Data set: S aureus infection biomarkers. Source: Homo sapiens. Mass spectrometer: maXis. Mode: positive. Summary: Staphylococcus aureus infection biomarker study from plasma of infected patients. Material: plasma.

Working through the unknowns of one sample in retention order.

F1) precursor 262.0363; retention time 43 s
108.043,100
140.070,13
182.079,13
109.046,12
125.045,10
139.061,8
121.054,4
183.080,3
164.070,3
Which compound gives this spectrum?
Neutral losses: SO3 to 182.079. Ranked ion formulas (unconfirmed): C10H10F2NO3S+, score 0.16. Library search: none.

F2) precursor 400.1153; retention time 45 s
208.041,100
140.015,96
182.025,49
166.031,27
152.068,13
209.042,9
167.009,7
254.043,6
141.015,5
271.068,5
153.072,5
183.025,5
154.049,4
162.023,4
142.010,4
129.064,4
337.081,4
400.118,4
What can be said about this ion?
[M+H]+ of C16H21N3O7S, probably CC(=O)Nc1ccc(O)c(SCC(NC(=O)CCC(N)C(=O)O)C(=O)O)c1. Confidence 0.75.
Assigned peaks: 129.064 C5H9N2O2+; 140.015 C6H6NOS+; 154.049 C7H8NO3+; 166.031 C8H8NOS+; 182.025 C8H8NO2S+ (*Sc1cc(NC(C)=O)ccc1O); 271.068 C14H11N2O4+; 400.118 precursor
Structure candidates for C16H21N3O7S [M+H]+, most likely first: CC(=O)Nc1ccc(O)c(SCC(NC(=O)CCC(N)C(=O)O)C(=O)O)c1, p=0.75; none of these, p=0.25

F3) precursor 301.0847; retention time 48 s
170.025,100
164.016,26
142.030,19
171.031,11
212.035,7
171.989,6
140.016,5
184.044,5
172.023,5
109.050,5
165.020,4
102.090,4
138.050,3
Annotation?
C12H17N2O5S+; most likely C12H16N2O5S as [M+H]+. No structure assigned. Likely class: Carboxylic acids and derivatives. Confidence 0.89.
Assigned peaks: 109.050 C3H9O4+; 140.016 C6H6NOS+; 142.030 C6H8NOS+; 164.016 C8H6NOS+; 170.025 C7H8NO2S+; 172.023 C6H6NO5+; 184.044 C8H10NO2S+; 212.035 C9H10NO3S+

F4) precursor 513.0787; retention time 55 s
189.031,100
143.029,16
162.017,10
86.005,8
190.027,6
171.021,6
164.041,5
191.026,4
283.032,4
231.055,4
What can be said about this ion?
Ranked ion formulas (unconfirmed): C20H21N2O12S+, score 0.17. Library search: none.

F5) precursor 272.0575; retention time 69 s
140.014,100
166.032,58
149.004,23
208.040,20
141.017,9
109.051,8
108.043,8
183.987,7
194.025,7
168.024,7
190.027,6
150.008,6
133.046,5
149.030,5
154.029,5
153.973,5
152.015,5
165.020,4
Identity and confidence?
Neutral losses: CH2O2 + H2O to 208.040, C5H8O4 to 140.014. Formula: undetermined. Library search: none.

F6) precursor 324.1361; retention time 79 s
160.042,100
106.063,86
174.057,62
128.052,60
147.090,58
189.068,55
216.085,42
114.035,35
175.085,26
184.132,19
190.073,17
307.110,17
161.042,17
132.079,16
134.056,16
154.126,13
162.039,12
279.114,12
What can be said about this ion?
[M+H]+ of C15H21N3O3S, probably CC1(C)SC(CNC(=O)C(N)c2ccccc2)NC1C(=O)O. Confidence 0.76.
Assigned peaks: 106.063 C7H8N+ (*C(N)c1ccccc1); 114.035 C5H8NS+; 128.052 C6H10NS+; 132.079 C9H10N+; 134.056 C3H8N3O3+; 147.090 C9H11N2+; 160.042 C6H10NO2S+ (*C1NC(C(=O)O)C(C)(C)S1); 161.042 C10H9S+; 174.057 C7H12NO2S+ (*CC1NC(C(=O)O)C(C)(C)S1); 175.085 C10H11N2O+; 184.132 C10H18NO2+; 189.068 C7H13N2O2S+ (*NCC1NC(C(=O)O)C(C)(C)S1); 216.085 C13H14NS+; 279.114 C14H19N2O2S+; 307.110 C15H19N2O3S+
Structure candidates for C15H21N3O3S [M+H]+, most likely first: CC1(C)SC(CNC(=O)C(N)c2ccccc2)NC1C(=O)O, p=0.76; none of these, p=0.24

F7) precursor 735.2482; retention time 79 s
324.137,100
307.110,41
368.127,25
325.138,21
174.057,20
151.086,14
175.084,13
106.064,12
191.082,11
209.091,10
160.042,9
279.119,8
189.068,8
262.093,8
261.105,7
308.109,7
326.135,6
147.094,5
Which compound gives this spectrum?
Ion formula probably C32H43N6O10S2+. Confidence 0.89.
Assigned peaks: 106.064 C7H8N+; 147.094 C6H15N2S+; 151.086 C8H11N2O+; 160.042 C6H10NO2S+; 174.057 C7H12NO2S+; 209.091 C10H13N2O3+
Structure candidates for C16H21N3O5S [2M+H]+, most likely first: CC1(C)SC(C(NC(=O)C(N)c2ccccc2)C(=O)O)NC1C(=O)O, p=0.30; none of these, p=0.70

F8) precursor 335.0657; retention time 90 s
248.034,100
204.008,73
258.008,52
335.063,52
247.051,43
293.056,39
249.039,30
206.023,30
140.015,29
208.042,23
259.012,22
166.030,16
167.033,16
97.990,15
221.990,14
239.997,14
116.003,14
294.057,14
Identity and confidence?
Tentatively Acetaminophen mercapturate, CC(=O)Nc1ccc(O)c(SCC(NC(C)=O)C(=O)O)c1 (C13H16N2O5S, [M+Na]+). Confidence 0.69.
Assigned peaks: 140.015 C6H6NOS+; 167.033 C8H7O4+; 204.008 C8H7NNaO2S+; 206.023 C8H9NNaO2S+; 208.042 C10H10NO2S+; 239.997 C9H6NO5S+; 293.056 C11H14N2NaO4S+; 335.063 precursor
Structure candidates for C13H16N2O5S [M+Na]+, most likely first: Acetaminophen mercapturate, CC(=O)Nc1ccc(O)c(SCC(NC(C)=O)C(=O)O)c1, p=0.69; none of these, p=0.31

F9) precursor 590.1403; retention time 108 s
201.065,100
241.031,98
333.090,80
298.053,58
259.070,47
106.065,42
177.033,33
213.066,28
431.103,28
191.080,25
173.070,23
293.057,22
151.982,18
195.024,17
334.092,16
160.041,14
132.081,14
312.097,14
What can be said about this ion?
C22H32N5O8S3+; most likely C22H31N5O8S3 as [M+H]+. No structure assigned. Confidence 0.82.
Assigned peaks: 106.065 C7H8N+; 132.081 C9H10N+; 160.041 C6H10NO2S+; 173.070 C10H9N2O+; 191.080 C10H11N2O2+
Structure candidates for C22H31N5O8S3 [M+H]+, most likely first: CC1(C)SC(C(NC(=O)C(N)c2ccccc2)C(=O)NC(CSSCC(N)C(=O)O)C(=O)O)NC1C(=O)O (in silico), p=0.21; none of these, p=0.79

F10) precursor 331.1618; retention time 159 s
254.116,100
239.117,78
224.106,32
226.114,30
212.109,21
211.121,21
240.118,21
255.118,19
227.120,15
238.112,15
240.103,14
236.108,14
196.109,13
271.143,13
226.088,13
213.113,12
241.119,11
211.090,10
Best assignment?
Ion formula probably C18H23N2O4+. Confidence 0.69.
Assigned peaks: 196.109 C14H14N+; 211.121 C14H15N2+; 224.106 C15H14NO+; 239.117 C15H15N2O+; 240.103 C15H14NO2+; 254.116 C16H16NO2+; 271.143 C16H19N2O2+

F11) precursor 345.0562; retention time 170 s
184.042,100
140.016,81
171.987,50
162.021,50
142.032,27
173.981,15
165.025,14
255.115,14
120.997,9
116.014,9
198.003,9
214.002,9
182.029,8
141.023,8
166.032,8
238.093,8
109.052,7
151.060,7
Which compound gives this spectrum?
Ranked ion formulas (unconfirmed): C13H17N2O5S2+, score 0.15. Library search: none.

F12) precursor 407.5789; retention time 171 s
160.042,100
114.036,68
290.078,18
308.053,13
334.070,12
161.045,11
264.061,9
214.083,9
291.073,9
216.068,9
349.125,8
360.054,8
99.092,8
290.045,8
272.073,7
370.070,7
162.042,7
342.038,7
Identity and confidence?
Small ions: 99.092 C5H11N2+. Formula: undetermined. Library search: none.

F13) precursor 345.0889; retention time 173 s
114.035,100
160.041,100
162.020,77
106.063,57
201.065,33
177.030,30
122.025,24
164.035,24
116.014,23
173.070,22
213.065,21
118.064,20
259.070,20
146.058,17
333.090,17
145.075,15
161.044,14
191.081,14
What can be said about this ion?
Ranked ion formulas (unconfirmed): C17H17N2O4S+, score 0.38. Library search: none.

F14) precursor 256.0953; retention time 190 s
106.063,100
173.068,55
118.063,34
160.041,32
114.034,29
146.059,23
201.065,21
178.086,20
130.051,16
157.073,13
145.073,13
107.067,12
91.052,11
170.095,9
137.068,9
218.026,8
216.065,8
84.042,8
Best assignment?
Formula: undetermined. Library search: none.

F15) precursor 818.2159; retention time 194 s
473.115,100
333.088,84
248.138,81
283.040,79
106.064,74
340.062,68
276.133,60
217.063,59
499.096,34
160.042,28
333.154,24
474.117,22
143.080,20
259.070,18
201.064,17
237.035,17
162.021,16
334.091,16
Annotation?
Formula: undetermined. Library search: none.
